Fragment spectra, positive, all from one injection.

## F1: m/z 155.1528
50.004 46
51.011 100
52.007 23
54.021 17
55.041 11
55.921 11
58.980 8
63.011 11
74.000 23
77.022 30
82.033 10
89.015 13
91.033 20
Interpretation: Ion formula probably C9H19N2+. A better scan would help confirm this. Much of the strong signal is not assigned to this ion. Retention time: 1.0 min.

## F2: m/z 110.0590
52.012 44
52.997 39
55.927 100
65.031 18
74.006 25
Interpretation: Ion formula probably C6H8NO+. Much of the strong signal is not assigned to this ion. Retention time: 1.2 min.

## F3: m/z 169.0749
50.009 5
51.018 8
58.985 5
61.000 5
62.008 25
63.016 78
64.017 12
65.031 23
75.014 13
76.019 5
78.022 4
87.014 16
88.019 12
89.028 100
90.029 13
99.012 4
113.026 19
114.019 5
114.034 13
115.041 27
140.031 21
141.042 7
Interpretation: Ion formula C11H9N2+; adduct and structure open. A better scan would help confirm this. Much of the strong signal is not assigned to this ion. Retention time: 1.1 min.

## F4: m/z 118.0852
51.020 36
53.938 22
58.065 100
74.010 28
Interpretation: Ion formula probably C5H12NO2+. Retention time: 0.9 min.
Peak formulas, by exact mass: 58.065: C3H8N+ loss of C2H4O2

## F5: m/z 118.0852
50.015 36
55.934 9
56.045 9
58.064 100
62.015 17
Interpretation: Ion formula probably C5H12NO2+. Likely class: Carboxylic acids and derivatives. Retention time: 1.1 min.
Peak formulas, by exact mass: 58.064: C3H8N+ loss of C2H4O2

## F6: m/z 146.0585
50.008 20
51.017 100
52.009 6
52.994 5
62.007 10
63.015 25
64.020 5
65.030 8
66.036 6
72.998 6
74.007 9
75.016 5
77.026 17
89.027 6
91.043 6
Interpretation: Ion formula C9H8NO+; adduct and structure open. Much of the strong signal is not assigned to this ion. Retention time: 1.1 min.

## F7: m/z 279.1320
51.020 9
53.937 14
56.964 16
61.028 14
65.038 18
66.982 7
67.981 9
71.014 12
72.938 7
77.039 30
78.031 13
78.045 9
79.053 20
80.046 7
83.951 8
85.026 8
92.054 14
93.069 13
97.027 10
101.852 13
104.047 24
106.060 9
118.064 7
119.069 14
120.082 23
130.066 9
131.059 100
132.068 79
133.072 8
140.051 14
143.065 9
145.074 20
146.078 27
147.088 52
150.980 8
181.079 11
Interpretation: Likely alpha-ribazole, Cc1cc2ncn(C3OC(CO)C(O)C3O)c2cc1C (C14H18N2O4, [M+H]+). Likely class: Nucleoside and nucleotide analogues. Retention time: 1.0 min.
Possible structures for C14H18N2O4 [M+H]+ (probability): 73% alpha-ribazole, Cc1cc2ncn(C3OC(CO)C(O)C3O)c2cc1C; 4% 2-(5,6-dimethylbenzimidazol-1-yl)oxane-3,4,5-triol, Cc1cc2ncn(C3OCC(O)C(O)C3O)c2cc1C; 23% other
Peak formulas, by exact mass: 61.028: C2H5O2+; 65.038: C5H5+; 71.014: C3H3O2+; 77.039: C6H5+ phenyl; 79.053: C6H7+; 93.069: C7H9+ loss of C7H10N2O4; 97.027: C5H5O2+ loss of C9H14N2O2; 118.064: C8H8N+ loss of C6H11NO4; 119.069: C5H11O3+ loss of C9H8N2O; 120.082: C8H10N+ loss of C6H9NO4; 130.066: C9H8N+ loss of C5H11NO4; 131.059: C8H7N2+ loss of C6H12O4; 140.051: C10H6N+ loss of C4H13NO4; 145.074: C9H9N2+ (*n1cnc2cc(C)c(C)cc21)

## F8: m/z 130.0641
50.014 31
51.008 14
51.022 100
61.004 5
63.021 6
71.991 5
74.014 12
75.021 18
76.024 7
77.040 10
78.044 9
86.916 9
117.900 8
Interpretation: Ion formula C9H8N+; adduct and structure open. A better scan would help confirm this. Retention time: 1.0 min.
Peak formulas, by exact mass: 51.022: C4H3+ loss of C5H5N

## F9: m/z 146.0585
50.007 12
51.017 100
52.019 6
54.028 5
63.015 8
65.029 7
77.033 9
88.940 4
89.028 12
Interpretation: Ion formula C9H8NO+; adduct and structure open. Much of the strong signal is not assigned to this ion. Retention time: 1.1 min.

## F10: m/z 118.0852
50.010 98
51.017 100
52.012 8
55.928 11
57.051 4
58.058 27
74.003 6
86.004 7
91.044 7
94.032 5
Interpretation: Ion formula C5H12NO2+; adduct and structure open. A better scan would help confirm this. Much of the strong signal is not assigned to this ion. Retention time: 1.1 min.

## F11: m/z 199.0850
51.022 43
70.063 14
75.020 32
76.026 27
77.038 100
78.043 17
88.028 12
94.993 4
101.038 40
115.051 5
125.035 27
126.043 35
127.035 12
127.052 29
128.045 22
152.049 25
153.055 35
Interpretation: Ion formula probably C12H11N2O+. Another ion of the same compound would help confirm this. Retention time: 1.1 min.
Peak formulas, by exact mass: 51.022: C4H3+ loss of C8H8N2O; 77.038: C6H5+ loss of C6H6N2O; 101.038: C8H5+ loss of C4H6N2O; 152.049: C11H6N+ loss of CH5NO

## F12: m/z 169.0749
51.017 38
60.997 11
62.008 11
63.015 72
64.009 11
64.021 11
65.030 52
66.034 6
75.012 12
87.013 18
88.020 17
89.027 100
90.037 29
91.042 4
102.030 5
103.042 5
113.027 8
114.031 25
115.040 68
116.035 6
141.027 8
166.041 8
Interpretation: Ion formula C11H9N2+; adduct and structure open. A better scan would help confirm this. Much of the strong signal is not assigned to this ion. Retention time: 1.1 min.

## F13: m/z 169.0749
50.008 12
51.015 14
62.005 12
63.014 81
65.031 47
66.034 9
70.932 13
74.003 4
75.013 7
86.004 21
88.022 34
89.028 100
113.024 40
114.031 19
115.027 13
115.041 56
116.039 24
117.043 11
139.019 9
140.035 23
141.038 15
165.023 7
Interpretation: Ion formula C11H9N2+; adduct and structure open. A better scan would help confirm this. Much of the strong signal is not assigned to this ion. Retention time: 1.2 min.

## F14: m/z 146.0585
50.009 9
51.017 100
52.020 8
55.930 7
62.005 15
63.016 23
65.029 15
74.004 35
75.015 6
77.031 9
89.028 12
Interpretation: Ion formula C9H8NO+; adduct and structure open. Much of the strong signal is not assigned to this ion. Retention time: 1.2 min.

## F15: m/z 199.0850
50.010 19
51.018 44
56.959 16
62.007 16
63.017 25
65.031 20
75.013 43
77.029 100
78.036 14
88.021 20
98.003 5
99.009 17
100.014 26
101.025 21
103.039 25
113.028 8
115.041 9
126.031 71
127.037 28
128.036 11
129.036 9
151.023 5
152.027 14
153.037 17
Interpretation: Ion formula C12H11N2O+; adduct and structure open. A better scan would help confirm this. Much of the strong signal is not assigned to this ion. Retention time: 1.1 min.

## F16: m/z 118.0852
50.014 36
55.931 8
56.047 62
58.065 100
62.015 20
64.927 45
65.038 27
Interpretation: Ion formula probably C5H12NO2+. Retention time: 0.9 min.
Peak formulas, by exact mass: 58.065: C3H8N+ loss of C2H4O2; 65.038: C5H5+ loss of 2 H2O + NH3

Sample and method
Source: Antarctic bacteria
Acquired on: Agilent QTOF
Treatment: lipopolysaccharide (LPS)
Medium: IMA
Title: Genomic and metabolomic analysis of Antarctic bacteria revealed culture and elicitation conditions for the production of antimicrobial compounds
